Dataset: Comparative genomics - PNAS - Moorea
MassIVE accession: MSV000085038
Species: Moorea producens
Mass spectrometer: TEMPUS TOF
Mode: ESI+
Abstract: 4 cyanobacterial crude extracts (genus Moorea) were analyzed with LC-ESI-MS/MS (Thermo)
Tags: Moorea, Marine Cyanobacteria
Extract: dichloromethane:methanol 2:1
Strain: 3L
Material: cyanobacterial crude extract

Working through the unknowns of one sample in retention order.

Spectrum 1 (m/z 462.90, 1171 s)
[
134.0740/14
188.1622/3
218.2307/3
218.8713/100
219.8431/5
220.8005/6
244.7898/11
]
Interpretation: Likely inorganic or metal-containing ion. Confidence 0.65.

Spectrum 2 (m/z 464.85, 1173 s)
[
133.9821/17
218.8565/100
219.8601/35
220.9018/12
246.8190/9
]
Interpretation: Likely inorganic or metal-containing ion. Confidence 0.65.

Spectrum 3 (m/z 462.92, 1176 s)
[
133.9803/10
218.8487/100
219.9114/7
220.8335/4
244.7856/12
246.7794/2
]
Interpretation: Likely inorganic or metal-containing ion. Confidence 0.65.

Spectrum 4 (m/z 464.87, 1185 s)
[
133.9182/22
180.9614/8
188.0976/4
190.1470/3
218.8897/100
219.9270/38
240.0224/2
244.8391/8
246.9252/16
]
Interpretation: Likely inorganic or metal-containing ion. Confidence 0.65.
